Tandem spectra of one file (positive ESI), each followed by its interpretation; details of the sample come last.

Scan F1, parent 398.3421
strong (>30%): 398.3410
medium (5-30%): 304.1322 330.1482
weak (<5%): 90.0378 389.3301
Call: Tentative composition C27H44NO+. RT = 10.7 min Collision energy 32.

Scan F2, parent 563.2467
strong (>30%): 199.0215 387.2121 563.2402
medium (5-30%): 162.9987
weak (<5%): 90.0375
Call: Ion formula C27H40NaO11+; adduct and structure open. A better scan would help confirm this. RT = 10.9 min Collision energy 32.

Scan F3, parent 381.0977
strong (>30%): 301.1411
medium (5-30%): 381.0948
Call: Tentative composition C16H22NaO7S+. RT = 10.3 min Collision energy 32.
Fragment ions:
  301.1411 = C16H22NaO4+ (SO3 lost)
  381.0948 = C16H22NaO7S+ precursor
Chance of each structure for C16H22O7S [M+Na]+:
  Cc1c(C)c2c(c(C)c1OS(=O)(=O)O)CCC(C)(CCC(=O)O)O2 7%
  Cc1c(C)c(OS(=O)(=O)O)c(C)c(CCC2(C)CCC(=O)O2)c1O 4%
  not listed 89%

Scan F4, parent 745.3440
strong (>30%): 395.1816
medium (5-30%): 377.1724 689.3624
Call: Tentative formulas, best first: C40H49N4O10+ (91% of fragment height). The spectrum may be mixed. RT = 10.4 min Collision energy 32.

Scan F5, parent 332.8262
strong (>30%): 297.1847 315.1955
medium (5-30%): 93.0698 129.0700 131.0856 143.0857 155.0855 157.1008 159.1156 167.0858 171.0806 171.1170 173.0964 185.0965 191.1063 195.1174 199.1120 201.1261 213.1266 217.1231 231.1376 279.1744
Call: By mass alone: 131.0856 C10H11+, 129.0700 C10H9+, 93.0698 C7H9+. The spectrum may be mixed. RT = 10.4 min Collision energy 32.

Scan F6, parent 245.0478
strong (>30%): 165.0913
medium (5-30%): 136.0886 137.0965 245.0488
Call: Tentative composition C10H13O5S+. The spectrum may be mixed. RT = 10.3 min Collision energy 32.
Fragment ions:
  137.0965 = C9H13O+
  165.0913 = C10H13O2+ (SO3 lost)
  245.0488 = C10H13O5S+ precursor
Chance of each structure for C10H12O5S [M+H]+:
  Cc1cc(OS(=O)(=O)O)c(C)c(C)c1C=O (in silico) 14%
  not listed 86%

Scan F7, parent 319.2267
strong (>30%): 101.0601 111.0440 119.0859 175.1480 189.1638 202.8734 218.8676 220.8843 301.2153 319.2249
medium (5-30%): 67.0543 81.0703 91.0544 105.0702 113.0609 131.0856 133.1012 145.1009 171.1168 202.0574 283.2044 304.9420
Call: Neutral losses: H2O to 301.2153. By mass alone: 171.1168 C13H15+, 145.1009 C11H13+, 133.1012 C10H13+, 131.0856 C10H11+, 119.0859 C9H11+, 111.0440 C6H7O2+, 105.0702 C8H9+, 101.0601 C5H9O2+, 91.0544 C7H7+, 81.0703 C6H9+, 67.0543 C5H7+. Often a marker: 91.0544 (benzyl or tropylium); isomers are possible. RT = 10.7 min Collision energy 32.

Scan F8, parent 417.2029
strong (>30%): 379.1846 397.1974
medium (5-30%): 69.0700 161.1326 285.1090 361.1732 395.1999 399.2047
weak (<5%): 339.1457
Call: Neutral losses: HF to 397.1974. By mass alone: 161.1326 C12H17+, 69.0700 C5H9+. RT = 10.7 min Collision energy 32.

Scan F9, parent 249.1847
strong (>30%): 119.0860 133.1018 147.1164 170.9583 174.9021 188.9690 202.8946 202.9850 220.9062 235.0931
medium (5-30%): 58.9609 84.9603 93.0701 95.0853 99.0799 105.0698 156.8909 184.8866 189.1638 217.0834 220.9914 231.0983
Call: Tentative composition C16H25O2+. Much of the strong signal is not assigned to this ion. The spectrum may be mixed. RT = 11.0 min Collision energy 32.

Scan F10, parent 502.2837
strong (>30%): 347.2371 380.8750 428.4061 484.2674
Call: Tentative composition C25H44NO7S+. Another ion of the same compound would help confirm this. RT = 10.6 min Collision energy 32.

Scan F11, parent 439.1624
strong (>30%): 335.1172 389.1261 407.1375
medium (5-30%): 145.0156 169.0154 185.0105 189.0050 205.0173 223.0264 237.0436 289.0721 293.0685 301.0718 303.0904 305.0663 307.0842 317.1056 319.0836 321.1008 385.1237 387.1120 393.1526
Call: Neutral losses: CH4O to 407.1375. Tentative formulas, best first: C21H28ClN2O6+ (85% of fragment height). RT = 10.4 min Collision energy 32.

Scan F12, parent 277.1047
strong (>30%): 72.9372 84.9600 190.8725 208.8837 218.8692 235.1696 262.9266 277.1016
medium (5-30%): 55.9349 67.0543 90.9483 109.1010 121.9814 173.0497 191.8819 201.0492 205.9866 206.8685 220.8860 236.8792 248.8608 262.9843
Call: By mass alone: 109.1010 C8H13+, 67.0543 C5H7+. The spectrum may be mixed. RT = 10.9 min Collision energy 32.

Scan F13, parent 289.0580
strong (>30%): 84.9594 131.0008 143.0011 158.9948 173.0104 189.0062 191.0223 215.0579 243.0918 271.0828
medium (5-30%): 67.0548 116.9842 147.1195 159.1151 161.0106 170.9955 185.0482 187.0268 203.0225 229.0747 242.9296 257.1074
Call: Neutral losses: C2H2O3 to 215.0579, C6H10O4 to 143.0011. By mass alone: 67.0548 C5H7+. RT = 10.9 min Collision energy 32.

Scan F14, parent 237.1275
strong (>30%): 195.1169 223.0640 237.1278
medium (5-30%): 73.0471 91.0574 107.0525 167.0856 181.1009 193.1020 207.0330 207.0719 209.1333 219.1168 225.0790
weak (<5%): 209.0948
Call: Ion formula C17H17O+; adduct and structure open. A better scan would help confirm this. The spectrum may be mixed. RT = 10.4 min Collision energy 32.

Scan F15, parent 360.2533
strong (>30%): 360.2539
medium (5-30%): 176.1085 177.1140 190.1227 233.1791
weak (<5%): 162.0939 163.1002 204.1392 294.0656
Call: Ion formula C22H34NO3+; adduct and structure open. Another ion of the same compound would help confirm this. RT = 11.0 min Collision energy 32.

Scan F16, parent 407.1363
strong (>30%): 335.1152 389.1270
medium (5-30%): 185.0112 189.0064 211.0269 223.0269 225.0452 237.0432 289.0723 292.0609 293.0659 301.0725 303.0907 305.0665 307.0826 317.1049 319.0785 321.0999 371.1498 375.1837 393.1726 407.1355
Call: Neutral losses: H2O to 389.1270. RT = 10.4 min Collision energy 32.

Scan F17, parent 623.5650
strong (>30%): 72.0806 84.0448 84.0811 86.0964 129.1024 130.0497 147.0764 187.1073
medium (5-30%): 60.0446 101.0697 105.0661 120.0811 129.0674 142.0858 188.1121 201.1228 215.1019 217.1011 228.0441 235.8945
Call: By mass alone: 147.0764 C5H11N2O3+, 130.0497 C5H8NO3+, 129.1024 C6H13N2O+, 120.0811 C8H10N+, 105.0661 C3H9N2O2+, 86.0964 C5H12N+, 84.0811 C5H10N+, 84.0448 C4H6NO+, 72.0806 C4H10N+, 60.0446 C2H6NO+. Often a marker: 120.0811 (phenylalanine immonium), 86.0964 (leucine or isoleucine immonium), 84.0811 (lysine or pipecolate immonium); isomers are possible. The spectrum may be mixed. RT = 10.7 min Collision energy 32.

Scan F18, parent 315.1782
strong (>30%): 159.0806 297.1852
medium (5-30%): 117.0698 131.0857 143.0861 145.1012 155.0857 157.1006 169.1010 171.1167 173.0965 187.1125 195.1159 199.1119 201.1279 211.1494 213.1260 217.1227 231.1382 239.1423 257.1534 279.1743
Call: By mass alone: 171.1167 C13H15+, 169.1010 C13H13+, 155.0857 C12H11+, 145.1012 C11H13+, 143.0861 C11H11+, 131.0857 C10H11+, 117.0698 C9H9+. The spectrum may be mixed. RT = 10.5 min Collision energy 32.

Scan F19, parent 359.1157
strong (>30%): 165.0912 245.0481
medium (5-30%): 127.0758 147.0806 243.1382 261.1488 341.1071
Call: [M+H]+ of C16H22O7S; best candidate, uncertain: Cc1c(C)c2c(c(C)c1OS(=O)(=O)O)CCC(C)(CCC(=O)O)O2. RT = 10.3 min Collision energy 32.
Fragment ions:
  127.0758 = C7H11O2+
  147.0806 = C10H11O+
  165.0912 = C10H13O2+
  245.0481 = C10H13O5S+
  261.1488 = C16H21O3+ (H2O4S lost)
Chance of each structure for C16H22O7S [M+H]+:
  Cc1c(C)c2c(c(C)c1OS(=O)(=O)O)CCC(C)(CCC(=O)O)O2 60%
  Cc1c(C)c(OS(=O)(=O)O)c(C)c(CCC2(C)CCC(=O)O2)c1O 8%
  not listed 32%

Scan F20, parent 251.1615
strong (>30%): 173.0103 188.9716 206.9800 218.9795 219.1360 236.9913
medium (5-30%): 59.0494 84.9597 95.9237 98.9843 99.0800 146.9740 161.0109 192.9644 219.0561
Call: Neutral losses: CH4O to 219.1360. By mass alone: 59.0494 C3H7O+. The spectrum may be mixed. RT = 11.0 min Collision energy 32.

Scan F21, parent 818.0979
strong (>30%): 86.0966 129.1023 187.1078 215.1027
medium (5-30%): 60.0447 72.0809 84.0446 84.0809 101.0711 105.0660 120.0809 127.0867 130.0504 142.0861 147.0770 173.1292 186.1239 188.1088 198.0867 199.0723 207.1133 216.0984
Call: By mass alone: 173.1292 C8H17N2O2+, 147.0770 C5H11N2O3+, 142.0861 C7H12NO2+, 130.0504 C5H8NO3+, 129.1023 C6H13N2O+, 127.0867 C6H11N2O+, 120.0809 C8H10N+, 105.0660 C3H9N2O2+, 101.0711 C4H9N2O+, 86.0966 C5H12N+, 84.0809 C5H10N+, 84.0446 C4H6NO+, 72.0809 C4H10N+, 60.0447 C2H6NO+. Often a marker: 120.0809 (phenylalanine immonium), 86.0966 (leucine or isoleucine immonium), 84.0809 (lysine or pipecolate immonium); isomers are possible. The spectrum may be mixed. RT = 11.0 min Collision energy 32.

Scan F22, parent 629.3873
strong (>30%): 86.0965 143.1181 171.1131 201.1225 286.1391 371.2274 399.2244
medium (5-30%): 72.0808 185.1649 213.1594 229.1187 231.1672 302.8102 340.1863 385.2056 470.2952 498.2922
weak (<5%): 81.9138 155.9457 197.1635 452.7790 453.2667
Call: Tentative composition C29H53N6O9+. RT = 10.4 min Collision energy 32.
Fragment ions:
  72.0808 = C4H10N+
  86.0965 = C5H12N+
  143.1181 = C7H15N2O+
  171.1131 = C8H15N2O2+
  185.1649 = C10H21N2O+
  213.1594 = C11H21N2O2+
  229.1187 = C10H17N2O4+
  286.1391 = C12H20N3O5+
  340.1863 = C16H26N3O5+
  371.2274 = C16H35O9+
  399.2244 = C18H31N4O6+
  453.2667 = C17H37N6O8+
  498.2922 = C23H40N5O7+

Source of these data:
Sample origin: Homo sapiens
Instrument: Thermo Q Exactive HF-X Orbitrap
Run details: birth outcome: Live birth; clinical group: low semen quality; material: seminal plasma; seminal quality: LSQ
Dataset: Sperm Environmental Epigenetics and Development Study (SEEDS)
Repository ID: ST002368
